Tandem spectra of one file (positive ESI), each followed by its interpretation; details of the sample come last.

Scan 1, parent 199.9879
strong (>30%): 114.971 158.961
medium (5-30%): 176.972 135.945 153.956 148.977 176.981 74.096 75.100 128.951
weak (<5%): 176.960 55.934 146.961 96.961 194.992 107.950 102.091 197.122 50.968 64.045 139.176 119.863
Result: Reads as inorganic or metal-containing ion. Retention 20 s.

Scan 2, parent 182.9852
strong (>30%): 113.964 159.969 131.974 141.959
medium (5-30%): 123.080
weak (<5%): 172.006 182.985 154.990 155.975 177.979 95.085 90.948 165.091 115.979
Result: Reads as inorganic or metal-containing ion. Retention 23 s.

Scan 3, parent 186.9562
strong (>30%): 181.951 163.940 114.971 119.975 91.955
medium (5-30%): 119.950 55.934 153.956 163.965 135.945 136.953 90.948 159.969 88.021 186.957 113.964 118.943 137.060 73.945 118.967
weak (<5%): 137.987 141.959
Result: Reads as inorganic or metal-containing ion. Retention 25 s.

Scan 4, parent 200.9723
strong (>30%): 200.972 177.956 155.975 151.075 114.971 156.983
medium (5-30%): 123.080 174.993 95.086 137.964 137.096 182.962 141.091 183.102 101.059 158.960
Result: Reads as iron adduct ion (FeC5H7NO4+). Retention 26 s.

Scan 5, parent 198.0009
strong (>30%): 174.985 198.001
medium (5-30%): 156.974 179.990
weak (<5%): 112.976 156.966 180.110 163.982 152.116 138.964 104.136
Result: Reads as inorganic or metal-containing ion. Retention 26 s.

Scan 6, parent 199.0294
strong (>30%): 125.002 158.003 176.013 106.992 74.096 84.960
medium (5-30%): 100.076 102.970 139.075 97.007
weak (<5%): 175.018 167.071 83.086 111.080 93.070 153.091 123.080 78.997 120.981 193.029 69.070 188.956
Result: Reads as calcium adduct ion (CaC8H7N4+). This scan alone may not settle the call. Retention 26 s.

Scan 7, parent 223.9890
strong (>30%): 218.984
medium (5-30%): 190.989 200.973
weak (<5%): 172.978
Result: Reads as metal adduct ion. Retention 28 s.

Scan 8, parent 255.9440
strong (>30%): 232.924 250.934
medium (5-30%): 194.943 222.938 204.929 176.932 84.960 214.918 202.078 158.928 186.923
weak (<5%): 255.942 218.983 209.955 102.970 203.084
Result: Reads as inorganic or metal-containing ion. Retention 28 s.

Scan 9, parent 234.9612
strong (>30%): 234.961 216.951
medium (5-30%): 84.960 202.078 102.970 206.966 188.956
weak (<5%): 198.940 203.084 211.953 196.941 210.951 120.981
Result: Reads as inorganic or metal-containing ion. Retention 28 s.

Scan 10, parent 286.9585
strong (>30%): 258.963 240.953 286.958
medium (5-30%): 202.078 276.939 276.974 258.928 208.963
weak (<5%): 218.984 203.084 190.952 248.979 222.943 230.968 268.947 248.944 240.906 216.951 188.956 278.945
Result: Reads as inorganic or metal-containing ion. Retention 29 s.

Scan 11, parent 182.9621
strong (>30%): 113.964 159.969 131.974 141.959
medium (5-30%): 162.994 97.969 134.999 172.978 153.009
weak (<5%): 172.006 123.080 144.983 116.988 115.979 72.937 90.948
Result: Reads as inorganic or metal-containing ion. Retention 29 s.

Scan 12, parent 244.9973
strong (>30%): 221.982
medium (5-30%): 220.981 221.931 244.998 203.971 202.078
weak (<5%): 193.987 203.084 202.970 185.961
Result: Reads as inorganic or metal-containing ion. Retention 29 s.

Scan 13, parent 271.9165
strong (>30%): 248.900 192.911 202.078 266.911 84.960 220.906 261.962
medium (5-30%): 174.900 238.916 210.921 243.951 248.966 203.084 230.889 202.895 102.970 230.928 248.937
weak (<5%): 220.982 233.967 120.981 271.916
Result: Reads as inorganic or metal-containing ion. Retention 29 s.

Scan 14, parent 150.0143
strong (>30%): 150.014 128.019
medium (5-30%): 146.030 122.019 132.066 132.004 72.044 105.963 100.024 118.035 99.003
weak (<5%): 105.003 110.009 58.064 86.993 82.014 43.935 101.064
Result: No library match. No confident formula. Losses from the precursor: H2O to 132.004, CO to 122.019. Retention 31 s.

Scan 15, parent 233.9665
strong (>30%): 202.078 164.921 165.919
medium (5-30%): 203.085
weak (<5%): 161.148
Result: Reads as inorganic or metal-containing ion. This scan alone may not settle the call. Retention 31 s.

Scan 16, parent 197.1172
strong (>30%): 197.117 [C11H17O3+ (precursor)] 179.107 [C11H15O2+ loss of H2O]
medium (5-30%): 135.117 [C10H15+ loss of CH2O3] 85.028 [C4H5O2+] 151.039 123.080 [C8H11O+ loss of C3H6O2] 133.101 [C10H13+ loss of CH2O2 + H2O] 95.049 [C6H7O+] 161.096 [C11H13O+ loss of 2 H2O] 137.096 [C9H13O+ loss of C2H4O2] 151.087 107.086 [C8H11+ loss of C3H6O3] 151.076 [C9H11O2+ loss of C2H6O] 123.044 [C7H7O2+ loss of C4H10O] 137.060 [C8H9O2+ loss of C3H8O] 95.086 [C7H11+] 165.091 [C10H13O2+ loss of CH4O] 179.070 109.065 [C7H9O+ loss of C4H8O2] 119.086 [C9H11+ loss of C2H6O3] 179.034 67.054 [C5H7+]
Result: [M+H]+ of C11H16O3, probably Loliolide, CC1(C)CC(O)CC2(C)OC(=O)C=C12. Retention 35 s.
Candidates for C11H16O3 [M+H]+, with the chance of each: Loliolide, CC1(C)CC(O)CC2(C)OC(=O)C=C12 0.78; not listed 0.22

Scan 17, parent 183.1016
strong (>30%): 123.080 [C8H11O+ loss of C2H4O2] 183.102 [C10H15O3+ (precursor)] 113.964 159.969 165.091 [C10H13O2+ loss of H2O] 137.096 [C9H13O+ loss of CH2O2] 131.974 141.958
medium (5-30%): 151.075 [C9H11O2+ loss of CH4O] 95.085 [C7H11+ loss of C3H4O3] 109.101 [C8H13+ loss of C2H2O3] 109.065 [C7H9O+ loss of C3H6O2] 155.034 137.060 [C8H9O2+ loss of C2H6O] 81.070 [C6H9+] 125.060 [C7H9O2+ loss of C3H6O] 95.049 [C6H7O+ loss of C4H8O2] 119.085 [C9H11+ loss of CH2O2 + H2O] 155.107 [C9H15O2+ loss of CO] 165.055 43.018 [C2H3O+] 164.984
Result: Likely formula C10H14O3 ([M+H]+, ion C10H15O3+). This scan alone may not settle the call. Retention 36 s.

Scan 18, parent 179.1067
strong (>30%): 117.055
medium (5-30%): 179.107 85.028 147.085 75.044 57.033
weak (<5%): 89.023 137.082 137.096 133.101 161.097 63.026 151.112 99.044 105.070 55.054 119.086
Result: Ion formula C11H15O2+; adduct and structure open. Some main peaks are unassigned, so the spectrum may be mixed. Retention 36 s.

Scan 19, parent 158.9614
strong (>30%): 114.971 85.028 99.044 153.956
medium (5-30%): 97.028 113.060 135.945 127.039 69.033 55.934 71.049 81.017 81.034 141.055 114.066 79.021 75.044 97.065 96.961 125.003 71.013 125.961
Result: Reads as iron adduct ion (FeC3H5NO3+). Retention 36 s.

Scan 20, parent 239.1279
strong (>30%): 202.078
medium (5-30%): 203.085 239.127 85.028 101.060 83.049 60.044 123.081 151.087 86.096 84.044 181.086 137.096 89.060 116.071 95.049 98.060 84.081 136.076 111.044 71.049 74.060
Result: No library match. No confident formula. Low-mass fragments fit 137.096 C9H13O+, 123.081 C8H11O+, 116.071 C5H10NO2+, 111.044 C6H7O2+, 101.060 C5H9O2+, 95.049 C6H7O+, 89.060 C4H9O2+, 86.096 C5H12N+, 85.028 C4H5O2+, 84.081 C5H10N+, 83.049 C5H7O+, 74.060 C3H8NO+, 71.049 C4H7O+, 60.044 C2H6NO+. Retention 36 s.

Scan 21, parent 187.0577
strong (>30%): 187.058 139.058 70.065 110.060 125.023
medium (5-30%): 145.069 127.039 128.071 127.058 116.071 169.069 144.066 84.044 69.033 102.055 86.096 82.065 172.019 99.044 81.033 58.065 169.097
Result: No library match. No confident formula. Low-mass fragments fit 110.060 C6H8NO+, 84.044 C4H6NO+, 82.065 C5H8N+. Retention 37 s.

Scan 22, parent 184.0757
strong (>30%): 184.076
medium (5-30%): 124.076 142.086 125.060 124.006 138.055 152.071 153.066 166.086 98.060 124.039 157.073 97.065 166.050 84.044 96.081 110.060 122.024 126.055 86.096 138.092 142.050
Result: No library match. No confident formula. Retention 37 s.

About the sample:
Listed for the study as a whole: Synechococcus, environmental samples
MS platform: Orbitrap Exploris 480
Study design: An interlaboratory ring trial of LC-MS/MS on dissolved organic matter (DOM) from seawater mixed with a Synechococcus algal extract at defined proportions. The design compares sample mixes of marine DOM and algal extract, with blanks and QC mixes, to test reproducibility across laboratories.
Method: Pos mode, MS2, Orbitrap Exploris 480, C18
Material: marine DOM extract only
Data set: DOM Interlab Ring Trial LCMS - Lab 26
